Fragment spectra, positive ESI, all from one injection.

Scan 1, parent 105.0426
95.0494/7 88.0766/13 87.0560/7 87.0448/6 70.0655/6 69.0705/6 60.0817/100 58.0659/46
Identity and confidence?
No formula scored well. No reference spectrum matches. RT = 0.8 min

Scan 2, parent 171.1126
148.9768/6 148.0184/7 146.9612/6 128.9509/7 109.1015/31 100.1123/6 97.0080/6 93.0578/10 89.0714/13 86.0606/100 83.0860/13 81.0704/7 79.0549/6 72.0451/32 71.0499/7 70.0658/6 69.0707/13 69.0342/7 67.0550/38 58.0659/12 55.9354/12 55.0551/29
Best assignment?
Ion formula probably C8H15N2O2+. RT = 1.1 min.
Peaks:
- m/z 55.0551 C4H7+ (loss of C4H8N2O2)
- m/z 58.0659 C3H8N+ (loss of C5H7NO2)
- m/z 67.0550 C5H7+ (loss of C3H8N2O2)
- m/z 69.0342 C4H5O+ (loss of C4H10N2O)
- m/z 69.0707 C5H9+ (loss of C3H6N2O2)
- m/z 70.0658 C4H8N+ (loss of C4H7NO2)
- m/z 71.0499 C4H7O+ (loss of C4H8N2O)
- m/z 72.0451 C3H6NO+ (loss of C5H9NO)
- m/z 79.0549 C6H7+ (loss of C2H8N2O2)
- m/z 81.0704 C6H9+ (loss of C2H6N2O2)
- m/z 83.0860 C6H11+ (loss of C2H4N2O2)
- m/z 86.0606 C4H8NO+ (loss of C4H7NO)
- m/z 89.0714 C3H9N2O+ (loss of C5H6O)
- m/z 100.1123 C6H14N+ (loss of C2HNO2)

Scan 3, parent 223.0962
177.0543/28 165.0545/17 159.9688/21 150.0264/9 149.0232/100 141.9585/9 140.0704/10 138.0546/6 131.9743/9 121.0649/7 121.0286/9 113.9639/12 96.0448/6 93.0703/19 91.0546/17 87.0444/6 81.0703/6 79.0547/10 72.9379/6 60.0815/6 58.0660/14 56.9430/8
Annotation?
[M+H]+ of C12H14O4; a weak lead is Diethyl phthalate, CCOC(=O)c1ccccc1C(=O)OCC or something close to it. RT = 1.7 min.
Peaks:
- m/z 79.0547 C6H7+ (loss of C6H8O4)
- m/z 81.0703 C6H9+ (loss of C6H6O4)
- m/z 87.0444 C4H7O2+ (loss of C8H8O2)
- m/z 91.0546 C7H7+ (loss of C5H8O4)
- m/z 93.0703 C7H9+ (loss of C5H6O4)
- m/z 121.0286 C7H5O2+ (loss of C5H10O2)
- m/z 121.0649 C8H9O+ (loss of C4H6O3)
- m/z 149.0232 C8H5O3+ (loss of C4H10O)
- m/z 165.0545 C9H9O3+ (loss of C3H6O)
- m/z 177.0543 C10H9O3+ (loss of C2H6O)
Structure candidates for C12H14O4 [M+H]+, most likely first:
- Diethyl phthalate, CCOC(=O)c1ccccc1C(=O)OCC, p=24%
- 2,2-diethoxy-1-benzofuran-3-one, CCOC1(OCC)Oc2ccccc2C1=O, p=4%
- not listed, p=72%

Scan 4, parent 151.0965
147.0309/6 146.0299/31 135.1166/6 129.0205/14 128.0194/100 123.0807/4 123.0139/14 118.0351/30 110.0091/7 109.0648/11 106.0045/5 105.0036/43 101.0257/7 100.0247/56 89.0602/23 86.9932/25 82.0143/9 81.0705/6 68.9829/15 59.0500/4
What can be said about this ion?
Ion formula probably C6H15O4+. Some main peaks are unassigned, so the spectrum may be mixed. RT = 2.7 min

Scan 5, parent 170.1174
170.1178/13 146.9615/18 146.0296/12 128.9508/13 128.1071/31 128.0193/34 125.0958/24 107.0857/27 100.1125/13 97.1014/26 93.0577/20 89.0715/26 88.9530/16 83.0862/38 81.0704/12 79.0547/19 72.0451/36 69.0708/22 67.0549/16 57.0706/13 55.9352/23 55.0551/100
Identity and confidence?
C9H16NO2+; most likely C9H15NO2 as [M+H]+. No structure assigned. RT = 3.9 min.
Peaks:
- m/z 55.0551 C4H7+ (loss of C5H9NO2)
- m/z 57.0706 C4H9+ (loss of C5H7NO2)
- m/z 67.0549 C5H7+ (loss of C4H9NO2)
- m/z 69.0708 C5H9+ (loss of C4H7NO2)
- m/z 72.0451 C3H6NO+ (loss of C6H10O)
- m/z 79.0547 C6H7+ (loss of C3H9NO2)
- m/z 81.0704 C6H9+ (loss of C3H7NO2)
- m/z 83.0862 C6H11+ (loss of C3H5NO2)
- m/z 93.0577 C6H7N+•
- m/z 97.1014 C7H13+ (loss of C2H3NO2)
- m/z 100.1125 C6H14N+ (loss of C3H2O2)
- m/z 107.0857 C8H11+ (loss of CH5NO2)
- m/z 125.0958 C8H13O+ (loss of CH3NO)
- m/z 128.1071 C7H14NO+ (loss of C2H2O)
- m/z 170.1178 precursor

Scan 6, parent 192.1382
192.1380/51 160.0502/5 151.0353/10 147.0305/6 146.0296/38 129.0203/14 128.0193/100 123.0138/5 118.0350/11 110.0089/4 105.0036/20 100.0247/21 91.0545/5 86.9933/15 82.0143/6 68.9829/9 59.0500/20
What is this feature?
Ion formula probably C12H18NO+. This spectrum alone may not be enough to confirm it. Some main peaks are unassigned, so the spectrum may be mixed. RT = 4.6 min

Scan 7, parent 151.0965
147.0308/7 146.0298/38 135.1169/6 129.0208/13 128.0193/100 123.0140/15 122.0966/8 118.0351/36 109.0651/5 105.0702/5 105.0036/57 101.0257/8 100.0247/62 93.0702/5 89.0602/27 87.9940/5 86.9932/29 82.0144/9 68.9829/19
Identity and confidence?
Ion formula probably C6H15O4+. Some main peaks are unassigned, so the spectrum may be mixed. RT = 6.6 min

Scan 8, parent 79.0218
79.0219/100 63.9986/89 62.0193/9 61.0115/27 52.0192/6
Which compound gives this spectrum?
Ion formula probably C2H7OS+. RT = 9.3 min.
Peaks:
- m/z 61.0115 C2H5S+ (loss of H2O)
- m/z 79.0219 precursor
Structure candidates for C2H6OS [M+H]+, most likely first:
- Dimethyl sulfoxide, C[S+](C)[O-], p=20%
- 2-Mercaptoethanol, OCCS, p=4%
- not listed, p=76%

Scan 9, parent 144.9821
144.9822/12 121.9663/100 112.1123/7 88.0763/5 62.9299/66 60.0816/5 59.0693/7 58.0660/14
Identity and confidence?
No formula scored well. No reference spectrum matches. RT = 11.6 min

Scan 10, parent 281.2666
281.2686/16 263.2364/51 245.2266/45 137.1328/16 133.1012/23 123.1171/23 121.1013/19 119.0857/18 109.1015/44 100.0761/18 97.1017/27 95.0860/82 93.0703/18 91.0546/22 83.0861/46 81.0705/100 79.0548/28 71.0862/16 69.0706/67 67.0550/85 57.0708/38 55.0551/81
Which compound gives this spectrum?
Tentatively the lipid FA 18:2 amide (C18H33NO, [M+H]+). The selected precursor is its M+1 isotope peak. RT = 11.8 min

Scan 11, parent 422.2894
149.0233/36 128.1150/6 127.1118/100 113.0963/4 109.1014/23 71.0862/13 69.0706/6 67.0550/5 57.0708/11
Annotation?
C24H40NO5+; most likely C24H36O5 as [M+NH4]+. No structure assigned. RT = 12.6 min.
Peaks:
- m/z 57.0708 C4H9+
- m/z 67.0550 C5H7+
- m/z 69.0706 C5H9+
- m/z 71.0862 C5H11+
- m/z 109.1014 C8H13+
- m/z 113.0963 C7H13O+
- m/z 127.1118 C8H15O+
- m/z 149.0233 C8H5O3+
Structure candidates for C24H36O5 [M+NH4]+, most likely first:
- CCCCC(CC)COC(=O)c1ccccc1C(=O)OCC(CC)CCC(C)=O (in silico), p=11%
- not listed, p=89%

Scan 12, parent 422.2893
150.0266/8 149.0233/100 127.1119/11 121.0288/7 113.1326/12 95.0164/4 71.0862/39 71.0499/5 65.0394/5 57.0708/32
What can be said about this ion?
C24H40NO5+; most likely C24H36O5 as [M+NH4]+. No structure assigned. Likely class: Benzene and substituted derivatives. RT = 12.9 min.
Peaks:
- m/z 57.0708 C4H9+
- m/z 65.0394 C5H5+
- m/z 71.0499 C4H7O+
- m/z 71.0862 C5H11+
- m/z 113.1326 C8H17+
- m/z 121.0288 C7H5O2+
- m/z 127.1119 C8H15O+
- m/z 149.0233 C8H5O3+

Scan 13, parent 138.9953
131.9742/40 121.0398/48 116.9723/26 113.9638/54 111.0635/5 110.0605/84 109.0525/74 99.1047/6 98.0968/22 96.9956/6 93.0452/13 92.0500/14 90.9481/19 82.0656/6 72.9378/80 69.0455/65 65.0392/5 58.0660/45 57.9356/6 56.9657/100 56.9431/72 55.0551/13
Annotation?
No formula scored well. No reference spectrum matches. RT = 13.5 min

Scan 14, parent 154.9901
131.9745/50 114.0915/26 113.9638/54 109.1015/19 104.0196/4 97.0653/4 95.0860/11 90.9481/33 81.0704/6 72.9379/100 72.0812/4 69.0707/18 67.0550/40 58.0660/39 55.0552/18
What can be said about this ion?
Probably not a sample metabolite as such: iron adduct ion, FeC4H7N2O+. RT = 14.3 min

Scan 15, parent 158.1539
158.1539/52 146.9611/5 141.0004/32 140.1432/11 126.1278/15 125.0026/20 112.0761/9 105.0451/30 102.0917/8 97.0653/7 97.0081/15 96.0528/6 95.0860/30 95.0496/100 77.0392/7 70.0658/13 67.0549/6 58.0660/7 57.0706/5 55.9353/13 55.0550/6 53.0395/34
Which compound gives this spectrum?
Ion formula probably C9H20NO+. Some main peaks are unassigned, so the spectrum may be mixed. RT = 14.9 min

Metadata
Study organism: Water
Study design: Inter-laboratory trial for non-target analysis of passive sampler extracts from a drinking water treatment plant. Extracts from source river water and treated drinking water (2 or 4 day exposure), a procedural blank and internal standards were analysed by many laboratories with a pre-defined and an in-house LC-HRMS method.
Material: drinking water passive sampler extract
Method: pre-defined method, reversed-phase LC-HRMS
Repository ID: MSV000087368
